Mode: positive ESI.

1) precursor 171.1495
# top, above 70% of base peak
89.0710 [C3H9N2O+] 148.9771 171.1492 [precursor]
# high, 30-70%
72.0448 [C3H6NO+] 86.0965 [C5H12N+] 130.9664
# mid, 10-30%
83.0857 [C6H11+] 89.9399 107.9505
# low, below 10%
71.9295 72.0809 [C4H10N+] 116.9715 120.0238 124.0510 125.9609 130.0085 143.1176 [C7H15N2O+] 144.0805 148.0187
Interpretation: Tentative composition C9H19N2O+. Estimated probability 0.86. Retention time: 3.1 min.

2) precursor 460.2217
# top, above 70% of base peak
460.2203 [precursor]
# mid, 10-30%
72.0811 [C4H10N+]
# low, below 10%
84.9478 86.0966 [C5H12N+] 129.1032 [C6H13N2O+] 251.0107
Interpretation: Tentative composition C25H31N3NaO4+. A better scan would help confirm this. Estimated probability 0.77. Retention time: 3.0 min.
Possible structures for C25H31N3O4 [M+Na]+ (probability): Dicoumaroyl Spermidine, O=C(C=Cc1ccc(O)cc1)NCCCCNCCCNC(=O)C=Cc1ccc(O)cc1 10%; O=C1CC(c2ccc(O)cc2)NCCCN(C(=O)C=Cc2ccc(O)cc2)CCCCN1 9%; Lunarine, O=C1CCC23C=CC(=O)NCCCCNCCCNC(=O)C=Cc4ccc(c2c4)OC3C1 6%; none of these 75%

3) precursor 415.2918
# top, above 70% of base peak
86.0965 [C5H12N+]
# high, 30-70%
143.1180 [C7H15N2O+]
# mid, 10-30%
72.0811 [C4H10N+] 171.1135 [C8H15N2O2+] 245.1854 [C12H25N2O3+]
# low, below 10%
66.9794 70.0657 [C4H8N+] 79.0506 86.9971 116.9362 120.8761 152.8584 217.0474
Interpretation: Tentatively CC(C)CC(NC(=O)C(CC(C)C)NC(=O)C(NC(=O)C(C)N)C(C)C)C(=O)O or a related isomer (C20H38N4O5, [M+H]+). Likely class: Polypeptides. Estimated probability 0.51. Retention time: 3.1 min.

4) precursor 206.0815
# top, above 70% of base peak
146.0601 [C9H8NO+]
# mid, 10-30%
162.1277
# low, below 10%
81.9356 93.0985 110.0641 147.0631
Interpretation: C11H12NO3+; most likely C11H11NO3 as [M+H]+. No structure assigned. Estimated probability 0.80. Retention time: 3.2 min.

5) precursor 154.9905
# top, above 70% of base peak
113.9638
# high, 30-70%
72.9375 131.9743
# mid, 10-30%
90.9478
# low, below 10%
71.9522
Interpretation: Reads as inorganic or metal-containing ion. Estimated probability 0.80. Retention time: 3.0 min.

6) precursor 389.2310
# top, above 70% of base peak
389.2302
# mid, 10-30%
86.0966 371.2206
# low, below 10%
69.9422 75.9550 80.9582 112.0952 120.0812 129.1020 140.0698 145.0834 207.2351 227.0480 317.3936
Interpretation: Mass differences fit H2O to 371.2206. By mass alone: 120.0812 C8H10N+, 86.0966 C5H12N+. Commonly read as 120.0812 (phenylalanine immonium), 86.0966 (leucine or isoleucine immonium), though other structures fit. No confident formula. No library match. Retention time: 3.0 min.

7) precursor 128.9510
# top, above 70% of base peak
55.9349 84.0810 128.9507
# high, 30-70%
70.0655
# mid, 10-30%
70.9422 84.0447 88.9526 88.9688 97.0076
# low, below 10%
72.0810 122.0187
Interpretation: Reads as inorganic or metal-containing ion. Estimated probability 0.80. Retention time: 2.9 min.

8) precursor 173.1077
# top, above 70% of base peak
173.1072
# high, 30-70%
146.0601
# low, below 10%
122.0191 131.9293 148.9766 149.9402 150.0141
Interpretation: Reads as inorganic or metal-containing ion. A better scan would help confirm this. Estimated probability 0.78. Retention time: 3.2 min.

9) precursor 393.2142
# top, above 70% of base peak
120.0809 [C8H10N+]
# high, 30-70%
86.0966 [C5H12N+] 234.1246 [C12H16N3O2+]
# mid, 10-30%
70.0654 [C4H8N+] 130.0649 [C9H8N+] 172.0753 [C11H10NO+] 175.0869 [C10H11N2O+] 217.0974 [C12H13N2O2+]
# low, below 10%
60.0372 104.0530 129.1022 [C6H13N2O+] 200.9533 263.1424 309.9374 328.9138
Interpretation: Tentatively Asn-Phe-Leu, CC(C)CC(NC(=O)C(Cc1ccccc1)NC(=O)C(N)CC(N)=O)C(=O)O or a related isomer (C19H28N4O5, [M+H]+). Likely class: Polypeptides. Estimated probability 0.52. Retention time: 2.9 min.
Possible structures for C19H28N4O5 [M+H]+ (probability): Asn-Phe-Leu, CC(C)CC(NC(=O)C(Cc1ccccc1)NC(=O)C(N)CC(N)=O)C(=O)O 32%; Asn-Phe-Ile, CCC(C)C(NC(=O)C(Cc1ccccc1)NC(=O)C(N)CC(N)=O)C(=O)O 9%; none of these 59%

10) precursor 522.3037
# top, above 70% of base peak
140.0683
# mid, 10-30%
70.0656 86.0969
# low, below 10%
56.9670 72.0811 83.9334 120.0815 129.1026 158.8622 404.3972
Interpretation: By mass alone: 129.1026 C6H13N2O+, 120.0815 C8H10N+, 86.0969 C5H12N+, 70.0656 C4H8N+. Commonly read as 86.0969 (leucine or isoleucine immonium), 70.0656 (proline immonium), though other structures fit. Tentative formulas, best first: C26H45NNaO8+ (67% of fragment height). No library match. Retention time: 3.0 min.

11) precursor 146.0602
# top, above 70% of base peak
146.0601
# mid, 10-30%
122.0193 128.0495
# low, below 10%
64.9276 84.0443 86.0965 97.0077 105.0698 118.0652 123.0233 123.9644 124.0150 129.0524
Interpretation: Composition C9H8NO+; not identified further. Retention time: 3.2 min.

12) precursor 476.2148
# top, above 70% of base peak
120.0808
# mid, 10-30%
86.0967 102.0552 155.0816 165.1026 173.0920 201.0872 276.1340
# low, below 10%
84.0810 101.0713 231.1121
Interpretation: By mass alone: 173.0920 C7H13N2O3+, 165.1026 C9H13N2O+, 155.0816 C7H11N2O2+, 120.0808 C8H10N+, 102.0552 C4H8NO2+, 101.0713 C4H9N2O+, 86.0967 C5H12N+, 84.0810 C5H10N+. Commonly read as 120.0808 (phenylalanine immonium), 86.0967 (leucine or isoleucine immonium), though other structures fit. Tentative formulas, best first: C22H30N5O7+ (82% of fragment height). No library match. Retention time: 3.1 min.

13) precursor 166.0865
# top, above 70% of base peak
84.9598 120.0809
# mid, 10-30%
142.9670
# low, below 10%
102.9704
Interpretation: Likely Phenylalanine, NC(Cc1ccccc1)C(=O)O (C9H11NO2, [M+H]+). Some main peaks are unassigned, so the spectrum may be mixed. Retention time: 3.0 min.

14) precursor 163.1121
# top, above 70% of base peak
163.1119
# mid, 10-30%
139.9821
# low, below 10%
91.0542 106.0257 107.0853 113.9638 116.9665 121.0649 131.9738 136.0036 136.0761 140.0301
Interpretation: Tentative composition C11H15O+. A better scan would help confirm this. Retention time: 2.9 min.

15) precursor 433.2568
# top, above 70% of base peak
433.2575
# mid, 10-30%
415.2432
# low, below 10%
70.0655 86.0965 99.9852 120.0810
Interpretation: By mass alone: 120.0810 C8H10N+, 86.0965 C5H12N+, 70.0655 C4H8N+. Commonly read as 86.0965 (leucine or isoleucine immonium), 70.0655 (proline immonium), though other structures fit. No confident formula. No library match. Retention time: 3.1 min.

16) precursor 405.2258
# top, above 70% of base peak
405.2251 [precursor]
# mid, 10-30%
387.2145 [C21H32NaO5+]
# low, below 10%
388.2154
Interpretation: C21H34NaO6+; most likely C21H34O6 as [M+Na]+. No structure assigned. Estimated probability 0.98. Retention time: 2.9 min.
Possible structures for C21H34O6 [M+Na]+ (probability): Sarcostin, CC(O)C1(O)CCC2(O)C3(O)CC=C4CC(O)CCC4(C)C3CC(O)C12C 16%; CC(O)C1(O)CCC2(O)C3CC=C4CC(O)CCC4(C)C3C(O)C2(O)C1C 3%; none of these 81%

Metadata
Organism: Rattus
Instrument: Q Exactive
Preparation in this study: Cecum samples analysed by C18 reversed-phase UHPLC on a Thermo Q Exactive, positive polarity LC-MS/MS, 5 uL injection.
Material: cecum
Method: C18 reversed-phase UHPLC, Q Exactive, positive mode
Project: SEED - Rat Cecum
Accession: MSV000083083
